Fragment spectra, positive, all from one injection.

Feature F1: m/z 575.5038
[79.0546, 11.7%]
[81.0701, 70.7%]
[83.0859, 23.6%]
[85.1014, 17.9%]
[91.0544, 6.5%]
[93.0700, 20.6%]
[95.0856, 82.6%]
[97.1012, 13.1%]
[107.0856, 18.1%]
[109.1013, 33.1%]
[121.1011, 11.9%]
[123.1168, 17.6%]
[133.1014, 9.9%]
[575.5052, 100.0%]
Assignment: Tentative composition C37H67O4+. The call may need more than this one scan. Eluted at 5.4 min.
Assigned peaks: 575.5052 C37H67O4+ precursor | 133.1014 C10H13+ | 123.1168 C9H15+ | 121.1011 C9H13+ | 109.1013 C8H13+ | 107.0856 C8H11+ | 97.1012 C7H13+ | 95.0856 C7H11+ | 93.0700 C7H9+ | 91.0544 C7H7+ | 85.1014 C6H13+ | 83.0859 C6H11+ | 81.0701 C6H9+ | 79.0546 C6H7+

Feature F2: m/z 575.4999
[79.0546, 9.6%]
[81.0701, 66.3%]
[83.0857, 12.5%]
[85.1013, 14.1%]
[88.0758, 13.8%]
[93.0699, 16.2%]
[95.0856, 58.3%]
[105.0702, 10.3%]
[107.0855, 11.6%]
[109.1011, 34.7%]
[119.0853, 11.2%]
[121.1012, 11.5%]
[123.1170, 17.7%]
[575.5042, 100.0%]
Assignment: Low-mass fragments fit 123.1170 C9H15+, 121.1012 C9H13+, 109.1011 C8H13+, 107.0855 C8H11+, 105.0702 C8H9+, 95.0856 C7H11+, 93.0699 C7H9+, 88.0758 C4H10NO+, 85.1013 C6H13+, 83.0857 C6H11+, 81.0701 C6H9+, 79.0546 C6H7+. Tentative formulas, best first: C32H67N2O6+ (100% of fragment height). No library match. Eluted at 5.6 min.

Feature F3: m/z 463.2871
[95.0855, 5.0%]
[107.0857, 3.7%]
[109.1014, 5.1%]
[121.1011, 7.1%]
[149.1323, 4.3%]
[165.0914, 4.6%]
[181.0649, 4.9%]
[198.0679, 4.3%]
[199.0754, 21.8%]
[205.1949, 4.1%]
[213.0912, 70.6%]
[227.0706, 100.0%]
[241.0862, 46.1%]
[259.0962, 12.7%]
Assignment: Low-mass fragments fit 121.1011 C9H13+, 109.1014 C8H13+. Tentative formulas, best first: C30H39O4+ (100% of fragment height). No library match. Eluted at 5.6 min.

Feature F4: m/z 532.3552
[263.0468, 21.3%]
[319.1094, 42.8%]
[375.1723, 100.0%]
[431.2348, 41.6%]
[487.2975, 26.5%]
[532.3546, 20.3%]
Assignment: Tentative composition C24H54NO9S+. This scan alone may not settle the call. Some main peaks are unassigned, so the spectrum may be mixed. Eluted at 5.5 min.

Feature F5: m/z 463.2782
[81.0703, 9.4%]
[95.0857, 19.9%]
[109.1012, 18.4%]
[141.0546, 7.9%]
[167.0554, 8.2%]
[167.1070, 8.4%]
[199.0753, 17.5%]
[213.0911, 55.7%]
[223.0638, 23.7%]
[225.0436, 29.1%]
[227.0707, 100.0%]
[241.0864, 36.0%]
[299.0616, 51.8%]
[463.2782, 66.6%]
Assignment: Reads as siloxane background ion. This scan alone may not settle the call. Eluted at 5.5 min.

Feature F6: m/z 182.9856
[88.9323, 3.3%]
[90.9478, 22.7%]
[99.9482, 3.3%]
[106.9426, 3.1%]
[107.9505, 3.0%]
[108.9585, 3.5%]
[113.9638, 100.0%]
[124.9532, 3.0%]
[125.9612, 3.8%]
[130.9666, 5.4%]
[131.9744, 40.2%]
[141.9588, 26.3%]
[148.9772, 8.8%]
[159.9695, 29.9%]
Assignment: Reads as inorganic or metal-containing ion. Eluted at 5.1 min.

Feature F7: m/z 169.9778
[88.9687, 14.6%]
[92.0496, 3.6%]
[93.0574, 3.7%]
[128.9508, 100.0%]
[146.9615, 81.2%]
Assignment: Reads as inorganic or metal-containing ion. Eluted at 5.1 min.

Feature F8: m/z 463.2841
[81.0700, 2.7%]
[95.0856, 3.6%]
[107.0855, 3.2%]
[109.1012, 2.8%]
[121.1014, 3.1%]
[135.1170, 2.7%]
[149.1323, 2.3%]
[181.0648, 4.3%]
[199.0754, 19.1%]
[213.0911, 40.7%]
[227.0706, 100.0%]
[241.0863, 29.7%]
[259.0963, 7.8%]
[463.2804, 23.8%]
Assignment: Tentative formulas, best first: C30H39O4+ (100% of fragment height); C23H44O7P+ (100% of fragment height). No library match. Eluted at 5.4 min.

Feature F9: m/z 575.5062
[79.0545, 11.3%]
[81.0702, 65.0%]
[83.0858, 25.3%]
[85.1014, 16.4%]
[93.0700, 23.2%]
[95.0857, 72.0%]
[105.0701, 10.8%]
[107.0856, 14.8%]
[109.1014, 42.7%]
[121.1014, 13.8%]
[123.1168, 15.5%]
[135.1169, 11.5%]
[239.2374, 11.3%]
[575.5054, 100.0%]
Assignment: Tentative composition C37H67O4+. The call may need more than this one scan. Eluted at 5.5 min.
Assigned peaks: 575.5054 C37H67O4+ precursor | 239.2374 C16H31O+ | 135.1169 C10H15+ | 123.1168 C9H15+ | 121.1014 C9H13+ | 109.1014 C8H13+ | 107.0856 C8H11+ | 105.0701 C8H9+ | 95.0857 C7H11+ | 93.0700 C7H9+ | 85.1014 C6H13+ | 83.0858 C6H11+ | 81.0702 C6H9+ | 79.0545 C6H7+

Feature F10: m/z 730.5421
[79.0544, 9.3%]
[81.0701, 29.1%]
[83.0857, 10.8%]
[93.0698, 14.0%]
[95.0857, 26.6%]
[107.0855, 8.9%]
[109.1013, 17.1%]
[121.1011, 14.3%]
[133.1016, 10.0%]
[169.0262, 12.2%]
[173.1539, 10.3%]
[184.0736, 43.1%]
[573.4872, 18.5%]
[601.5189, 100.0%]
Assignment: Ion C40H77NO8P+, likely [M+H]+ of C40H76NO8P; structure open. Class: Glycerophospholipids. Eluted at 5.6 min.
Possible structures for C40H73O8P [M+NH4]+ (probability): CCC=CCC=CCC=CCCCCCCCC(=O)OC(COC(=O)CCCCCCCCCCCCCCCCC)COP(=O)(O)OC 19% | other 81%
Assigned peaks: 601.5189 C39H69O4+ | 573.4872 C37H65O4+ | 184.0736 C5H15NO4P+ | 173.1539 C10H21O2+ | 169.0262 C4H10O5P+ | 133.1016 C10H13+ | 121.1011 C9H13+ | 109.1013 C8H13+ | 107.0855 C8H11+ | 95.0857 C7H11+ | 93.0698 C7H9+ | 83.0857 C6H11+ | 81.0701 C6H9+ | 79.0544 C6H7+

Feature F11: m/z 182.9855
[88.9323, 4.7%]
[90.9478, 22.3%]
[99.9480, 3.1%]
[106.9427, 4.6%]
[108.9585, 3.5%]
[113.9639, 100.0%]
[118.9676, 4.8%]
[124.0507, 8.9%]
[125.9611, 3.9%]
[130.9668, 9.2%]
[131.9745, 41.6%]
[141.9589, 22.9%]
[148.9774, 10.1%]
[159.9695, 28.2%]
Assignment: Reads as inorganic or metal-containing ion. Eluted at 5.5 min.

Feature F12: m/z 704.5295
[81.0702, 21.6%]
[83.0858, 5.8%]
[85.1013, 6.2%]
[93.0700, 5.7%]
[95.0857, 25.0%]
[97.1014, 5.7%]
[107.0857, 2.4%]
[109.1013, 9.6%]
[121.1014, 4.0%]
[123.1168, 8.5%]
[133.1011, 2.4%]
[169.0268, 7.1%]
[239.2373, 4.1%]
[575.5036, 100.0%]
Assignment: [M+NH4]+ of C38H71O8P; a weak lead is CCCCCC=CCC=CCCCCCCCC(=O)OC(COC(=O)CCCCCCCCCCCCCCC)COP(=O)(O)OC or something close to it. Class: Glycerophospholipids. Eluted at 5.1 min.
Possible structures for C38H71O8P [M+NH4]+ (probability): CCCCCC=CCC=CCCCCCCCC(=O)OC(COC(=O)CCCCCCCCCCCCCCC)COP(=O)(O)OC 55% | CCCCCC=CCC=CCCCCCCCC(=O)OCC(COP(=O)(O)OC)OC(=O)CCCCCCCCCCCCCCC (in silico) 4% | CCCCCC=CCCCCCCCC(=O)OCC(COP(=O)(O)OC)OC(=O)CCCCCCCC=CCCCCCCCCC 3% | other 38%
Assigned peaks: 575.5036 C37H67O4+ | 239.2373 C16H31O+ | 169.0268 C4H10O5P+ | 123.1168 C9H15+ | 121.1014 C9H13+ | 109.1013 C8H13+ | 97.1014 C7H13+ | 95.0857 C7H11+ | 93.0700 C7H9+ | 85.1013 C6H13+ | 83.0858 C6H11+ | 81.0702 C6H9+

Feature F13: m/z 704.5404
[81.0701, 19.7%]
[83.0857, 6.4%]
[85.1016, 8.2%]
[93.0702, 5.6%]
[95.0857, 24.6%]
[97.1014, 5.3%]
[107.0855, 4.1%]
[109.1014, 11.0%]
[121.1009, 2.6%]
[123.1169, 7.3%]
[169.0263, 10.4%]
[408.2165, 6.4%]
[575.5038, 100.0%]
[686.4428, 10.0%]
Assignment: Low-mass fragments fit 123.1169 C9H15+, 109.1014 C8H13+, 97.1014 C7H13+, 95.0857 C7H11+, 93.0702 C7H9+, 85.1016 C6H13+, 83.0857 C6H11+, 81.0701 C6H9+. No formula scored well. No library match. Eluted at 5.1 min.

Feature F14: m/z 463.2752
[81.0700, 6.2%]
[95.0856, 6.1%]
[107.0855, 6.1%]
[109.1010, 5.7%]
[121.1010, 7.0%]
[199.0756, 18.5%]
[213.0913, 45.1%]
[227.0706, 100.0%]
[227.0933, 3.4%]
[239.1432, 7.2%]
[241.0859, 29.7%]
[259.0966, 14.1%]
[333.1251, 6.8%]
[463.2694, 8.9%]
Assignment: Low-mass fragments fit 109.1010 C8H13+, 107.0855 C8H11+, 95.0856 C7H11+, 81.0700 C6H9+. No formula scored well. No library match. Eluted at 5.5 min.

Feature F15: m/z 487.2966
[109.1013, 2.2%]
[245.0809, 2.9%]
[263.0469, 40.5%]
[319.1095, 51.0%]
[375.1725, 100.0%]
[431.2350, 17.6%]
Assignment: [M+H]+ of C29H43O4P; best candidate, uncertain: CC(C)(C)c1cc2c(c(C(C)(C)C)c1)OP(=O)(O)Oc1c(cc(C(C)(C)C)cc1C(C)(C)C)C2. Class: Organic phosphoric acids and derivatives. Eluted at 5.6 min.
Possible structures for C29H43O4P [M+H]+ (probability): CC(C)(C)c1cc2c(c(C(C)(C)C)c1)OP(=O)(O)Oc1c(cc(C(C)(C)C)cc1C(C)(C)C)C2 54% | CC(C)(C)c1ccc2c(C(C)(C)C)c1Cc1c(C(C)(C)C)ccc(c1C(C)(C)C)OP(=O)(O)O2 4% | COP1(=O)Oc2c(cc(C(C)(C)C)cc2C(C)(C)C)-c2cc(C(C)(C)C)cc(C(C)(C)C)c2O1 4% | CC(C)(C)c1cc2c(c(C(C)(C)C)c1)Cc1c(cc(C(C)(C)C)cc1C(C)(C)C)OP(=O)(O)O2 4% | other 34%
Assigned peaks: 431.2350 C25H36O4P+ (C4H8 lost) | 375.1725 C21H28O4P+ | 319.1095 C17H20O4P+ | 263.0469 C13H12O4P+

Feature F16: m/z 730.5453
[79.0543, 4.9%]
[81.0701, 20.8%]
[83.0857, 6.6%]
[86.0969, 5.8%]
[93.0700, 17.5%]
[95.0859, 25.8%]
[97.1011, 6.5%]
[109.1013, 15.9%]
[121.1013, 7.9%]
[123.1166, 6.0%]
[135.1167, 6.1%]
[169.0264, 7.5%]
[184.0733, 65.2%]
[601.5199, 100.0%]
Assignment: Ion C40H77NO8P+, likely [M+H]+ of C40H76NO8P; structure open. Class: Glycerophospholipids. Eluted at 5.4 min.
Possible structures for C40H73O8P [M+NH4]+ (probability): CCC=CCC=CCC=CCCCCCCCC(=O)OC(COC(=O)CCCCCCCCCCCCCCCCC)COP(=O)(O)OC 19% | other 81%
Assigned peaks: 601.5199 C39H69O4+ | 184.0733 C5H15NO4P+ | 169.0264 C4H10O5P+ | 135.1167 C10H15+ | 123.1166 C9H15+ | 121.1013 C9H13+ | 109.1013 C8H13+ | 97.1011 C7H13+ | 95.0859 C7H11+ | 93.0700 C7H9+ | 86.0969 C5H12N+ | 83.0857 C6H11+ | 81.0701 C6H9+ | 79.0543 C6H7+

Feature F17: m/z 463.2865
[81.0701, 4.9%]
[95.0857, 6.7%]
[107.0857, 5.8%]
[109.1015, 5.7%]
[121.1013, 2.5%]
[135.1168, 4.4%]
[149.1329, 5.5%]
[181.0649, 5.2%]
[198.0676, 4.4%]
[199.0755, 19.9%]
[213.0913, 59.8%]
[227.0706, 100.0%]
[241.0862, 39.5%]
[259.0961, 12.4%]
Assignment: Low-mass fragments fit 149.1329 C11H17+, 109.1015 C8H13+, 107.0857 C8H11+, 95.0857 C7H11+. Tentative formulas, best first: C30H39O4+ (100% of fragment height). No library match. Eluted at 5.4 min.

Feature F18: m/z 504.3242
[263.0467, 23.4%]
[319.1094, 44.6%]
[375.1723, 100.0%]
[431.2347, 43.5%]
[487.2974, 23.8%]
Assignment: [M+NH4]+ of C29H43O4P; best candidate, uncertain: CC(C)(C)c1cc2c(c(C(C)(C)C)c1)OP(=O)(O)Oc1c(cc(C(C)(C)C)cc1C(C)(C)C)C2. Eluted at 5.5 min.
Possible structures for C29H43O4P [M+NH4]+ (probability): CC(C)(C)c1cc2c(c(C(C)(C)C)c1)OP(=O)(O)Oc1c(cc(C(C)(C)C)cc1C(C)(C)C)C2 63% | other 37%
Assigned peaks: 487.2974 C29H44O4P+ (NH3 lost) | 431.2347 C25H36O4P+ (C4H11N lost) | 375.1723 C21H28O4P+ | 319.1094 C17H20O4P+ | 263.0467 C13H12O4P+

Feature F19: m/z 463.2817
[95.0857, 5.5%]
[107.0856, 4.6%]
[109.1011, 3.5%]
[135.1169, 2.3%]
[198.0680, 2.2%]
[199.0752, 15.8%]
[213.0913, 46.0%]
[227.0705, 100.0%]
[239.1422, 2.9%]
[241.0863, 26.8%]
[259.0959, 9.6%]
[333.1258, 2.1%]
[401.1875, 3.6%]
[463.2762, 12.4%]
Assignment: Low-mass fragments fit 95.0857 C7H11+. Tentative formulas, best first: C23H44O7P+ (91% of fragment height); C25H39N2O6+ (94% of fragment height). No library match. Eluted at 5.5 min.

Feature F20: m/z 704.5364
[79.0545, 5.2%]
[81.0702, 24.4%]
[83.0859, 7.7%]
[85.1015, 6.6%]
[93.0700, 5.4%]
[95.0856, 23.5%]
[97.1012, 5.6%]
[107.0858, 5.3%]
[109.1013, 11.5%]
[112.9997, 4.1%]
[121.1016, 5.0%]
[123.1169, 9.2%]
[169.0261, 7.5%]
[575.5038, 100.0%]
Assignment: Tentative composition C38H74NO10+. The call may need more than this one scan. Eluted at 5.1 min.
Assigned peaks: 575.5038 C37H67O4+ | 123.1169 C9H15+ | 121.1016 C9H13+ | 109.1013 C8H13+ | 107.0858 C8H11+ | 97.1012 C7H13+ | 95.0856 C7H11+ | 93.0700 C7H9+ | 85.1015 C6H13+ | 83.0859 C6H11+ | 81.0702 C6H9+ | 79.0545 C6H7+

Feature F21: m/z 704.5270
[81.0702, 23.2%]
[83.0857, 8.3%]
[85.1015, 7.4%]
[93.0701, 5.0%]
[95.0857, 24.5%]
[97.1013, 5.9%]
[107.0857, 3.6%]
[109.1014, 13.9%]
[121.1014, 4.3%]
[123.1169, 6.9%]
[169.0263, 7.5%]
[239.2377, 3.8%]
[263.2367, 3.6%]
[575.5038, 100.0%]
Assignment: [M+NH4]+ of C38H71O8P; a weak lead is CCCCCC=CCC=CCCCCCCCC(=O)OC(COC(=O)CCCCCCCCCCCCCCC)COP(=O)(O)OC or something close to it. Class: Glycerophospholipids. Eluted at 5.2 min.
Possible structures for C38H71O8P [M+NH4]+ (probability): CCCCCC=CCC=CCCCCCCCC(=O)OC(COC(=O)CCCCCCCCCCCCCCC)COP(=O)(O)OC 55% | CCCCCC=CCC=CCCCCCCCC(=O)OCC(COP(=O)(O)OC)OC(=O)CCCCCCCCCCCCCCC (in silico) 4% | CCCCCC=CCCCCCCCC(=O)OCC(COP(=O)(O)OC)OC(=O)CCCCCCCC=CCCCCCCCCC 3% | other 38%
Assigned peaks: 575.5038 C37H67O4+ | 169.0263 C4H10O5P+ | 123.1169 C9H15+ | 121.1014 C9H13+ | 109.1014 C8H13+ | 97.1013 C7H13+ | 95.0857 C7H11+ | 93.0701 C7H9+ | 85.1015 C6H13+ | 83.0857 C6H11+ | 81.0702 C6H9+

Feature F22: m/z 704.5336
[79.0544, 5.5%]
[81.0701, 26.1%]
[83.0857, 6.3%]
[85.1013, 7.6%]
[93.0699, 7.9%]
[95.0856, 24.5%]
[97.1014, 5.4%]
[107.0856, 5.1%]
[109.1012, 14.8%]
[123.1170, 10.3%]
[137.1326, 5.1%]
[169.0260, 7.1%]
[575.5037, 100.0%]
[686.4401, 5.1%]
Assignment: Tentative composition C38H74NO10+. The call may need more than this one scan. Eluted at 5.1 min.
Assigned peaks: 575.5037 C37H67O4+ | 137.1326 C10H17+ | 123.1170 C9H15+ | 109.1012 C8H13+ | 107.0856 C8H11+ | 97.1014 C7H13+ | 95.0856 C7H11+ | 93.0699 C7H9+ | 85.1013 C6H13+ | 83.0857 C6H11+ | 81.0701 C6H9+ | 79.0544 C6H7+

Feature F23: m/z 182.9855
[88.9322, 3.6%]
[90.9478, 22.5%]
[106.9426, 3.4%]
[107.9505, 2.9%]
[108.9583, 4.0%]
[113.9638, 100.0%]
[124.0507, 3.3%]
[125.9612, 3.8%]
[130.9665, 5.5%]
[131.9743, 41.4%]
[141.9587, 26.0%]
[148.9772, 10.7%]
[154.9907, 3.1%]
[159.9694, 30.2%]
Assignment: Reads as inorganic or metal-containing ion. Eluted at 5.3 min.

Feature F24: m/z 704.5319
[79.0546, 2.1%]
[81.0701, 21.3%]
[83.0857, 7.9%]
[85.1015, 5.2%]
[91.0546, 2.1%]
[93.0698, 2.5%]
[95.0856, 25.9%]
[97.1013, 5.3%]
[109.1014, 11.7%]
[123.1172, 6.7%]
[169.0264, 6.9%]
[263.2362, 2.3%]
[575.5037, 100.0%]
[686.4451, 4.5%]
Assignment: [M+NH4]+ of C38H71O8P; a weak lead is CCCCCC=CCC=CCCCCCCCC(=O)OC(COC(=O)CCCCCCCCCCCCCCC)COP(=O)(O)OC or something close to it. Class: Glycerophospholipids. Eluted at 5.1 min.
Possible structures for C38H71O8P [M+NH4]+ (probability): CCCCCC=CCC=CCCCCCCCC(=O)OC(COC(=O)CCCCCCCCCCCCCCC)COP(=O)(O)OC 55% | CCCCCC=CCC=CCCCCCCCC(=O)OCC(COP(=O)(O)OC)OC(=O)CCCCCCCCCCCCCCC (in silico) 4% | CCCCCC=CCCCCCCCC(=O)OCC(COP(=O)(O)OC)OC(=O)CCCCCCCC=CCCCCCCCCC 3% | other 38%
Assigned peaks: 575.5037 C37H67O4+ | 169.0264 C4H10O5P+ | 123.1172 C9H15+ | 109.1014 C8H13+ | 97.1013 C7H13+ | 95.0856 C7H11+ | 85.1015 C6H13+ | 83.0857 C6H11+ | 81.0701 C6H9+

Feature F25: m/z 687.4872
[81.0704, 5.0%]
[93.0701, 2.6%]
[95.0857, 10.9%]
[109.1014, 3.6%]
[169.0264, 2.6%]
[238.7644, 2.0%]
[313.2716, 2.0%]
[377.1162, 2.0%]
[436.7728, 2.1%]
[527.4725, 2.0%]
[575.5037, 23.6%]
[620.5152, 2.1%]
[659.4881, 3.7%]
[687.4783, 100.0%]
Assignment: Tentative composition C38H70O8P+. What was isolated is the M+2 isotope of that ion. Eluted at 5.3 min.

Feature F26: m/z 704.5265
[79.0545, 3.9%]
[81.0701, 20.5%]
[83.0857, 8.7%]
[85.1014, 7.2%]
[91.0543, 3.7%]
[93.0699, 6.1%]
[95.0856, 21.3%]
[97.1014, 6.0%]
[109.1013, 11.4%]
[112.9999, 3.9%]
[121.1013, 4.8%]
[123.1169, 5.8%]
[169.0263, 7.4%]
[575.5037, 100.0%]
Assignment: [M+NH4]+ of C38H71O8P; a weak lead is CCCCCC=CCC=CCCCCCCCC(=O)OC(COC(=O)CCCCCCCCCCCCCCC)COP(=O)(O)OC or something close to it. Class: Glycerophospholipids. Eluted at 5.2 min.
Possible structures for C38H71O8P [M+NH4]+ (probability): CCCCCC=CCC=CCCCCCCCC(=O)OC(COC(=O)CCCCCCCCCCCCCCC)COP(=O)(O)OC 55% | CCCCCC=CCC=CCCCCCCCC(=O)OCC(COP(=O)(O)OC)OC(=O)CCCCCCCCCCCCCCC (in silico) 4% | CCCCCC=CCCCCCCCC(=O)OCC(COP(=O)(O)OC)OC(=O)CCCCCCCC=CCCCCCCCCC 3% | other 38%
Assigned peaks: 575.5037 C37H67O4+ | 169.0263 C4H10O5P+ | 123.1169 C9H15+ | 121.1013 C9H13+ | 109.1013 C8H13+ | 97.1014 C7H13+ | 95.0856 C7H11+ | 93.0699 C7H9+ | 85.1014 C6H13+ | 83.0857 C6H11+ | 81.0701 C6H9+

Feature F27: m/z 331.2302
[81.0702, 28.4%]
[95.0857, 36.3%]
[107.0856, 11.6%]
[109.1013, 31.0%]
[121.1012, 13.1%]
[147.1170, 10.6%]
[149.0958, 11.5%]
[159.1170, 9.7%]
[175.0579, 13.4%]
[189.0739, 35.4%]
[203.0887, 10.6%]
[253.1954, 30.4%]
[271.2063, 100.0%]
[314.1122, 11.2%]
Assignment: Tentative composition C21H31O3+. Eluted at 5.5 min.
Assigned peaks: 271.2063 C19H27O+ (C2H4O2 lost) | 253.1954 C19H25+ (C2H6O3 lost) | 159.1170 C12H15+ | 149.0958 C10H13O+ | 147.1170 C11H15+ | 121.1012 C9H13+ | 109.1013 C8H13+ | 107.0856 C8H11+ | 95.0857 C7H11+ | 81.0702 C6H9+

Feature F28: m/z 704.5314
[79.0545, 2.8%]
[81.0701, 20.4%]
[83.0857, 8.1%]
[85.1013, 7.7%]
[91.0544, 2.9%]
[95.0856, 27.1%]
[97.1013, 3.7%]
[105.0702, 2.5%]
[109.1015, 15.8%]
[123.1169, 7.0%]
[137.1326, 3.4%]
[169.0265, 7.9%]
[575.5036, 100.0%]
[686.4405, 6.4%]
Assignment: [M+NH4]+ of C38H71O8P; a weak lead is CCCCCC=CCC=CCCCCCCCC(=O)OC(COC(=O)CCCCCCCCCCCCCCC)COP(=O)(O)OC or something close to it. Class: Glycerophospholipids. Eluted at 5.1 min.
Possible structures for C38H71O8P [M+NH4]+ (probability): CCCCCC=CCC=CCCCCCCCC(=O)OC(COC(=O)CCCCCCCCCCCCCCC)COP(=O)(O)OC 55% | CCCCCC=CCC=CCCCCCCCC(=O)OCC(COP(=O)(O)OC)OC(=O)CCCCCCCCCCCCCCC (in silico) 4% | CCCCCC=CCCCCCCCC(=O)OCC(COP(=O)(O)OC)OC(=O)CCCCCCCC=CCCCCCCCCC 3% | other 38%
Assigned peaks: 575.5036 C37H67O4+ | 169.0265 C4H10O5P+ | 123.1169 C9H15+ | 109.1015 C8H13+ | 95.0856 C7H11+ | 85.1013 C6H13+ | 83.0857 C6H11+ | 81.0701 C6H9+

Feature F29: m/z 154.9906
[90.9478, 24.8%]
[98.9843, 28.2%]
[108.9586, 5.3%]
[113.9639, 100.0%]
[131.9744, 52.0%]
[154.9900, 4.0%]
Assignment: Reads as inorganic or metal-containing ion. Eluted at 5.1 min.

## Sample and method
The study covers: Pseudomonas, Bacillus, Melon
Instrument: Q Exactive
Treatment: Bacillus FZB42
Material: soil
Title: bacterized plants
